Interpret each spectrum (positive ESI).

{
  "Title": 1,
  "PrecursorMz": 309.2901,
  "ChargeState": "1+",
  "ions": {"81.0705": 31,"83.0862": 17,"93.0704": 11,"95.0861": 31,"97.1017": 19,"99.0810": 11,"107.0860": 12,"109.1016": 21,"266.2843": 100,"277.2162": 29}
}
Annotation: Neutral losses: HNCO to 266.2843. Fragments with one fitting formula: 109.1016 C8H13+, 107.0860 C8H11+, 99.0810 C6H11O+, 97.1017 C7H13+, 95.0861 C7H11+, 93.0704 C7H9+, 83.0862 C6H11+, 81.0705 C6H9+. Formula candidates: C19H37N2O+ 0.48. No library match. Observed at 10.0 min.

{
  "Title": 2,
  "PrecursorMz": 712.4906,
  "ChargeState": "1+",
  "ions": {"81.0706": [80, "C6H9+"],"93.0705": [52, "C7H9+"],"95.0861": [84, "C7H11+"],"97.1017": [59, "C7H13+"],"107.0860": [52, "C8H11+"],"109.1016": [74, "C8H13+"],"125.0964": [74, "C8H13O+"],"189.1124": [52, "C9H17O4+"],"227.1277": [94, "C12H19O4+"],"293.2112": [100, "C18H29O3+"]}
}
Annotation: A weak lead: PA 36:5, C39H67O8P, [M+NH4]+. Observed at 10.0 min.

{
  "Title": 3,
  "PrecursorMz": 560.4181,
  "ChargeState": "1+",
  "ions": {"81.0705": [18, "C6H9+"],"95.0860": [18, "C7H11+"],"97.1017": [37, "C7H13+"],"125.0963": [50, "C8H13O+"],"189.1122": [50, "C9H17O4+"],"227.1278": [100, "C12H19O4+"],"245.1384": [81, "C12H21O5+"],"337.2737": [26, "C21H37O3+"],"507.3677": [17, "C30H51O6+ (2 H2O + NH3 lost)"],"525.3802": [20, "C30H53O7+ (H2O + NH3 lost)"]}
}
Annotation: Tentative composition C30H58NO8+. Observed at 10.1 min.

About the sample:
Source: Mus musculus
Instrument: Q Exactive
Study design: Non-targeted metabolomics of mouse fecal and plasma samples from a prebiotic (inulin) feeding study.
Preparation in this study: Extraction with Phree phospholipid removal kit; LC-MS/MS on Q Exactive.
This injection: extract: Phree phospholipid removal kit; treatment: inulin prebiotic
Project: Plasma and Fecal Samples
